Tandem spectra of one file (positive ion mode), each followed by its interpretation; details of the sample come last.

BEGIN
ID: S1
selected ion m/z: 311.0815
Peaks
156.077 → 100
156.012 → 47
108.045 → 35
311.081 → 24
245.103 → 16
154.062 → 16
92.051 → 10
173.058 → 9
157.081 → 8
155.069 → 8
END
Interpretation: Likely Sulfadimethoxine, COc1cc(NS(=O)(=O)c2ccc(N)cc2)nc(OC)n1 (C12H14N4O4S, [M+H]+). Likely class: Benzene and substituted derivatives. RT = 258 s.
Peak assignments: 92.051 C6H6N+ (*c1ccc(N)cc1) | 108.045 C6H6NO+ | 154.062 C6H8N3O2+ (*Nc1cc(OC)nc(OC)n1) | 156.012 C6H6NO2S+ (*S(=O)(=O)c1ccc(N)cc1) | 156.077 C6H10N3O2+ (*Nc1cc(OC)nc(OC)n1) | 311.081 precursor
Ranked candidates for C12H14N4O4S [M+H]+: Sulfadimethoxine, COc1cc(NS(=O)(=O)c2ccc(N)cc2)nc(OC)n1 (0.78) | sulphamoprine, COc1cc(OC)nc(NS(=O)(=O)c2ccc(N)cc2)n1 (0.09) | Sulfadoxine, COc1ncnc(NS(=O)(=O)c2ccc(N)cc2)c1OC (0.05) | not listed (0.08)

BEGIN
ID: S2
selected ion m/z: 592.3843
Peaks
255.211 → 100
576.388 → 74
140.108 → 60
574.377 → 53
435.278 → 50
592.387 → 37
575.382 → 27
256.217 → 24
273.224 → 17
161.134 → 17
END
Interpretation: Likely formula C33H53NO8 ([M+H]+, ion C33H54NO8+). Likely class: Steroids and steroid derivatives. A better scan would help confirm this. RT = 263 s.
Peak assignments: 140.108 C8H14NO+ | 161.134 C12H17+ | 255.211 C19H27+ | 435.278 C25H39O6+ (loss of C8H15NO2) | 574.377 C33H52NO7+ (loss of H2O) | 592.387 precursor
Ranked candidates for C33H53NO8 [M+H]+: CC1CNC2(OC3CC4C5CCC6CC(OC7OC(CO)C(O)C(O)C7O)CCC6(C)C5CCC4(C)C3C2C)C(=O)C1 (in silico) (0.09) | CC1CN=C(C(C)C2CCC3C4CC(O)C5CC(OC6OC(CO)C(O)C(O)C6O)CCC5(C)C4CCC23C)CC1=O (in silico) (0.03) | not listed (0.88)

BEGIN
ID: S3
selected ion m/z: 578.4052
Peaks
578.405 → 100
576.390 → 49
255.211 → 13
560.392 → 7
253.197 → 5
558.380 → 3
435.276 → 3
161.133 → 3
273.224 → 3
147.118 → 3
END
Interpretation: Best ion formula, uncertain: C33H56NO7+. A better scan would help confirm this. RT = 270 s

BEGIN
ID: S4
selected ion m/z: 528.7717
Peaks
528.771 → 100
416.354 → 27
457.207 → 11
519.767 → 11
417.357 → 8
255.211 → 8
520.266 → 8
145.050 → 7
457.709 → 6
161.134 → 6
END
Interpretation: Small ions: 161.134 C12H17+. RT = 273 s

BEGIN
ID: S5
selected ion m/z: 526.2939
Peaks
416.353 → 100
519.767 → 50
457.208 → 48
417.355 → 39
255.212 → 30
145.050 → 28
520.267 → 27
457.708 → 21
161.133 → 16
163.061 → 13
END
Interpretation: Small ions: 161.133 C12H17+. RT = 274 s

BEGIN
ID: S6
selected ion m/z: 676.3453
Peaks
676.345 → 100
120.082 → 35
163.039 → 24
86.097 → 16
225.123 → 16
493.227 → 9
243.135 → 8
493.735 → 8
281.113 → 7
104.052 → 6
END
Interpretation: Small ions: 120.082 C8H10N+, 86.097 C5H12N+. Often a marker: 120.082 (phenylalanine immonium), 86.097 (leucine or isoleucine immonium); isomers are possible. RT = 278 s

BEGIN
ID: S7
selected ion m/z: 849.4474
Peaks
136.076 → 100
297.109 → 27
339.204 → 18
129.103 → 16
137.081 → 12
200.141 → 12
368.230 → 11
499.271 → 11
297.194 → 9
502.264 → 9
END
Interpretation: Small ions: 136.076 C8H10NO+, 129.103 C6H13N2O+. Often a marker: 136.076 (tyrosine immonium); isomers are possible. RT = 296 s

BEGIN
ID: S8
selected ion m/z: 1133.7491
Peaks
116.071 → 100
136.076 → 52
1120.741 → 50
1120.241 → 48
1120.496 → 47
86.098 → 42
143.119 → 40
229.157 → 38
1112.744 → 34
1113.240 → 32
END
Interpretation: Small ions: 143.119 C7H15N2O+, 116.071 C5H10NO2+, 86.098 C5H12N+. Often a marker: 86.098 (leucine or isoleucine immonium); isomers are possible. RT = 306 s

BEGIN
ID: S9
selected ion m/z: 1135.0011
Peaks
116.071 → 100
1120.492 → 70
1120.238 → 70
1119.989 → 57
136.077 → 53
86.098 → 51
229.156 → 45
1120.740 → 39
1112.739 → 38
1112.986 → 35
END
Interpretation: Small ions: 136.077 C8H10NO+, 116.071 C5H10NO2+. Often a marker: 136.077 (tyrosine immonium); isomers are possible. RT = 306 s

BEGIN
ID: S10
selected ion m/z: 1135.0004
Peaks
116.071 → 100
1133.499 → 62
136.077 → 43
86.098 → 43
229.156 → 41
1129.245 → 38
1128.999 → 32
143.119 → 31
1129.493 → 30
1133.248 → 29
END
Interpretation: Small ions: 143.119 C7H15N2O+, 136.077 C8H10NO+, 116.071 C5H10NO2+. Often a marker: 136.077 (tyrosine immonium); isomers are possible. RT = 314 s

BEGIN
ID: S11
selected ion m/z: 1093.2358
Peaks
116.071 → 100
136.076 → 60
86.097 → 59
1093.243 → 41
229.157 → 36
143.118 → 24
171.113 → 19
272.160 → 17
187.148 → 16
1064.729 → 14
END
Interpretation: Small ions: 136.076 C8H10NO+, 116.071 C5H10NO2+, 86.097 C5H12N+. Often a marker: 136.076 (tyrosine immonium), 86.097 (leucine or isoleucine immonium); isomers are possible. RT = 314 s

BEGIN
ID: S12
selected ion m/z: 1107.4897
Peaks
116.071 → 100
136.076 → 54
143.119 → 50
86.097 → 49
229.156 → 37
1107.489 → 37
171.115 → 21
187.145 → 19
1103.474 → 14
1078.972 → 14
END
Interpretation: Small ions: 143.119 C7H15N2O+, 116.071 C5H10NO2+, 86.097 C5H12N+. Often a marker: 86.097 (leucine or isoleucine immonium); isomers are possible. RT = 319 s

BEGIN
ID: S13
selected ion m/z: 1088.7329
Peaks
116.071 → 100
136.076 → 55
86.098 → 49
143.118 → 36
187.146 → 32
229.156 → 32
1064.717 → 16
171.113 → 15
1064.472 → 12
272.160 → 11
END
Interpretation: Small ions: 136.076 C8H10NO+, 116.071 C5H10NO2+, 86.098 C5H12N+. Often a marker: 136.076 (tyrosine immonium), 86.098 (leucine or isoleucine immonium); isomers are possible. RT = 321 s

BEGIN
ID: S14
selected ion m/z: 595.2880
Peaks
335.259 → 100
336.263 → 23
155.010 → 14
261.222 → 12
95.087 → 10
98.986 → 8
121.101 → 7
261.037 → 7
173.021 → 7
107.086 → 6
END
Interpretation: Probably LPI 18:3, C27H47O12P, as [M+H]+. RT = 375 s.
Peak assignments: 95.087 C7H11+ | 98.986 H4O4P+ | 107.086 C8H11+ | 121.101 C9H13+ | 155.010 C3H8O5P+ | 173.021 C3H10O6P+ | 261.222 C18H29O+ | 335.259 C21H35O3+

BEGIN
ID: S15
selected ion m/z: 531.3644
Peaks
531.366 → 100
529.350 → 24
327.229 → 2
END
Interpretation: Best ion formula, uncertain: C30H52NaO6+. A better scan would help confirm this. RT = 383 s

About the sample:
Organism or sample type: Solanum lycopersicum
Acquired on: maXis
This injection: setting: Grocery Store; organic: no; extract: ethanol-water (19:1); method: C18 reverse phase, positive ESI, maXis Impact; strain: tomato; treatment: canned; material: tomato fruit
Title: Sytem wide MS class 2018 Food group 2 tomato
